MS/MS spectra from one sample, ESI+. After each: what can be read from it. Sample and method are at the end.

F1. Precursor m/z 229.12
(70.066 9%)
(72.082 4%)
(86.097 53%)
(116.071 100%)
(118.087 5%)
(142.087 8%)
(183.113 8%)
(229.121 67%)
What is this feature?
By mass alone: 142.087 C7H12NO2+, 118.087 C5H12NO2+, 116.071 C5H10NO2+, 86.097 C5H12N+, 70.066 C4H8N+. Often a marker: 86.097 (leucine or isoleucine immonium); isomers are possible. No formula scored well. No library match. Eluted at 6.1 min.

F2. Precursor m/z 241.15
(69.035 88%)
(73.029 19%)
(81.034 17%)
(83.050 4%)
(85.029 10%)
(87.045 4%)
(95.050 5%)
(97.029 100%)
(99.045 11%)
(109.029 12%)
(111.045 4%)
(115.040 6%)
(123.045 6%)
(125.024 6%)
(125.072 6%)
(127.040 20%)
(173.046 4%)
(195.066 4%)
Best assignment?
No formula scored well. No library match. Eluted at 6.1 min.

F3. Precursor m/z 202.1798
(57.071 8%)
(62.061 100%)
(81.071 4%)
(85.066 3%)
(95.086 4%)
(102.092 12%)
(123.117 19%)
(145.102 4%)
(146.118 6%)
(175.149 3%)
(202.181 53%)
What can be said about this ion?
By mass alone: 146.118 C7H16NO2+, 102.092 C5H12NO+, 62.061 C2H8NO+. No formula scored well. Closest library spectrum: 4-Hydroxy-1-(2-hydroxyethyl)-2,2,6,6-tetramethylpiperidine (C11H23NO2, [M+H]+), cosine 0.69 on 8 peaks; too weak to name it. Eluted at 6.2 min.

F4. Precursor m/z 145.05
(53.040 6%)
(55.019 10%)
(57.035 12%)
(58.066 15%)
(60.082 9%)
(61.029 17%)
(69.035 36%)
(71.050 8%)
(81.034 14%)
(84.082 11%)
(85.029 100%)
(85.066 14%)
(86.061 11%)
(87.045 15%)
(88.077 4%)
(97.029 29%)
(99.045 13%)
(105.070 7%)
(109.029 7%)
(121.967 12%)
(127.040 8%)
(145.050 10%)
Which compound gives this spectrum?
By mass alone: 127.040 C6H7O3+, 99.045 C5H7O2+, 97.029 C5H5O2+, 87.045 C4H7O2+, 85.066 C5H9O+, 85.029 C4H5O2+, 81.034 C5H5O+, 71.050 C4H7O+, 69.035 C4H5O+, 61.029 C2H5O2+, 57.035 C3H5O+, 55.019 C3H3O+. Often a marker: 85.029 (the acylcarnitine marker); isomers are possible. No formula scored well. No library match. Eluted at 6.2 min.

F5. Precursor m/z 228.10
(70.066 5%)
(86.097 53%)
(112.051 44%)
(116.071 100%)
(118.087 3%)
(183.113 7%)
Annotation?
By mass alone: 116.071 C5H10NO2+, 86.097 C5H12N+. Often a marker: 86.097 (leucine or isoleucine immonium); isomers are possible. No formula scored well. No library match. Eluted at 6.3 min.

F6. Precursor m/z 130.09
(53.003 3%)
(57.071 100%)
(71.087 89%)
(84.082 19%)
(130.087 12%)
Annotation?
No formula scored well. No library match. Eluted at 6.3 min.

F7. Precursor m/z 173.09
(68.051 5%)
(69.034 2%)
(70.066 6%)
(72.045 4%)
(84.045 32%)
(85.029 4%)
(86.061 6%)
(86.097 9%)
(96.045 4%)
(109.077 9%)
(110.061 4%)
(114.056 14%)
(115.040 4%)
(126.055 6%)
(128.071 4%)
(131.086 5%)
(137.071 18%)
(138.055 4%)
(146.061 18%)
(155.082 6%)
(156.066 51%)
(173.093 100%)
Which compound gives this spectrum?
No formula scored well. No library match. Eluted at 6.3 min.

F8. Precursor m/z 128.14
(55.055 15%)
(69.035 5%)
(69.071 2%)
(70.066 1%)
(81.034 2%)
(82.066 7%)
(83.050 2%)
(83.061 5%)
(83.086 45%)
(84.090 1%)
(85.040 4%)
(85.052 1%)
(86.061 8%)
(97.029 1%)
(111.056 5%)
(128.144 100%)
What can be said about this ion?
No formula scored well. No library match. Eluted at 6.4 min.

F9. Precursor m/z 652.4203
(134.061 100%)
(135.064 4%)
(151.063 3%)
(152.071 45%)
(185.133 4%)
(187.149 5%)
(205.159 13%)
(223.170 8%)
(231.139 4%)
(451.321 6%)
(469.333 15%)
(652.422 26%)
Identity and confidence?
No formula scored well. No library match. Eluted at 6.4 min.

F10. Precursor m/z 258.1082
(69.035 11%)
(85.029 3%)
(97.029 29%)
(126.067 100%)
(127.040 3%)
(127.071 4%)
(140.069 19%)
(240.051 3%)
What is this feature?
By mass alone: 97.029 C5H5O2+, 69.035 C4H5O+. No formula scored well. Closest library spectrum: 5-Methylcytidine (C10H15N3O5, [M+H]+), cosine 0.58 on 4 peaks; too weak to name it. Eluted at 6.5 min.

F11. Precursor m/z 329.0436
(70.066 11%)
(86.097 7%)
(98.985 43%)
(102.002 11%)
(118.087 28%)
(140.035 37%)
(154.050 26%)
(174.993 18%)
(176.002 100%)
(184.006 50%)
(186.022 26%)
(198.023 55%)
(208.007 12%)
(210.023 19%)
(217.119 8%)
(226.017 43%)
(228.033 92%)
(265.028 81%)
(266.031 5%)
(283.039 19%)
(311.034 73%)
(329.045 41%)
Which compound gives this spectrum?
By mass alone: 140.035 C6H6NO3+, 118.087 C5H12NO2+, 86.097 C5H12N+, 70.066 C4H8N+. No formula scored well. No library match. Eluted at 6.5 min.

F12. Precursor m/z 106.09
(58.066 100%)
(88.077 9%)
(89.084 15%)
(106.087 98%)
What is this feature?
No formula scored well. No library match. Eluted at 6.5 min.

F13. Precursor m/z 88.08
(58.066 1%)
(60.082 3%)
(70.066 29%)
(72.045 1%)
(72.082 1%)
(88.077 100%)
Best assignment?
No formula scored well. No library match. Eluted at 6.5 min.

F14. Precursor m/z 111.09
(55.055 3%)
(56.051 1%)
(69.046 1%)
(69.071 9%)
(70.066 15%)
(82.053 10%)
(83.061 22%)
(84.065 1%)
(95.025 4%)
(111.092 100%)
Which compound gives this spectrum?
No formula scored well. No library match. Eluted at 6.6 min.

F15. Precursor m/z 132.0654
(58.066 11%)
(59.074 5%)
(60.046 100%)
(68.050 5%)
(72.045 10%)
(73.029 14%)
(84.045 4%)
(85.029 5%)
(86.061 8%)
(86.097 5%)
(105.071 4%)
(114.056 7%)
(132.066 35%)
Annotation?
By mass alone: 114.056 C5H8NO2+, 86.061 C4H8NO+, 85.029 C4H5O2+, 73.029 C3H5O2+, 72.045 C3H6NO+, 68.050 C4H6N+, 58.066 C3H8N+. No formula scored well. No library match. Eluted at 6.6 min.

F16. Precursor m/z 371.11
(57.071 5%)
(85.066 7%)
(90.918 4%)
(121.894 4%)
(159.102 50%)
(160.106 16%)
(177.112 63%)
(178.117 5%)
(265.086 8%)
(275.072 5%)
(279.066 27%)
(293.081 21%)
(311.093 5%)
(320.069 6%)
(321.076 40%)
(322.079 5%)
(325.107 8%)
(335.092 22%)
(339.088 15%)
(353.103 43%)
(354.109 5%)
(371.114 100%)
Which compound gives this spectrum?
By mass alone: 159.102 C8H15O3+, 85.066 C5H9O+, 57.071 C4H9+. No formula scored well. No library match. Eluted at 6.7 min.

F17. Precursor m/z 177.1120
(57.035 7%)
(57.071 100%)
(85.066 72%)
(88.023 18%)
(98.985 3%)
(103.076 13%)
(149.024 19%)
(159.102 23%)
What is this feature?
By mass alone: 159.102 C8H15O3+, 103.076 C5H11O2+, 85.066 C5H9O+. No formula scored well. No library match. Eluted at 6.7 min.

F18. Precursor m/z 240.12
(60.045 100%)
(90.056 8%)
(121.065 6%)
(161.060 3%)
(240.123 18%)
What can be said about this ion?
By mass alone: 90.056 C3H8NO2+, 60.045 C2H6NO+. No formula scored well. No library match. Eluted at 6.8 min.

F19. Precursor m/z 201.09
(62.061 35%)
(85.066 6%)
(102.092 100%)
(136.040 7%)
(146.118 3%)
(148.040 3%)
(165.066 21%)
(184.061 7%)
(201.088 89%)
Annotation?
By mass alone: 85.066 C5H9O+, 62.061 C2H8NO+. No formula scored well. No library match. Eluted at 6.8 min.

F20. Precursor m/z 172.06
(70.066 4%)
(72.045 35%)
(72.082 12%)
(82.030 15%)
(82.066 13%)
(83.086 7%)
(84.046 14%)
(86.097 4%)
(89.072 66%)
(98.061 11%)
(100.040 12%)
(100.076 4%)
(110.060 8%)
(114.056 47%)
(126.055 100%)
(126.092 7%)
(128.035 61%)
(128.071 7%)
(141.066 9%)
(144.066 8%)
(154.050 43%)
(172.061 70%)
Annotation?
By mass alone: 144.066 C6H10NO3+, 128.071 C6H10NO2+, 128.035 C5H6NO3+, 126.055 C6H8NO2+, 114.056 C5H8NO2+, 100.040 C4H6NO2+, 98.061 C5H8NO+, 84.046 C4H6NO+, 82.066 C5H8N+, 82.030 C4H4NO+, 72.082 C4H10N+, 72.045 C3H6NO+. No formula scored well. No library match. Eluted at 6.8 min.

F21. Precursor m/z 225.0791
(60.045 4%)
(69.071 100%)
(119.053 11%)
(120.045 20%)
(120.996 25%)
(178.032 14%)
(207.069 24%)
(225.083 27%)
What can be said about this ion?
By mass alone: 69.071 C5H9+. No formula scored well. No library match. Eluted at 6.9 min.

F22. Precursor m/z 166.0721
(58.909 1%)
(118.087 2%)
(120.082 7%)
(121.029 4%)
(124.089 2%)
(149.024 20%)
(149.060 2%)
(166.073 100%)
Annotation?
By mass alone: 118.087 C5H12NO2+. No formula scored well. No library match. Eluted at 6.9 min.

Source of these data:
Instrument: Q Exactive
Preparation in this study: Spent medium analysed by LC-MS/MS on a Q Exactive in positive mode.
This injection: method: Q Exactive, positive mode, LC-MS/MS; treatment: no bacteria (control); material: spent medium; run type: medium control
Dataset: Avena isolates exudates uptake
Repository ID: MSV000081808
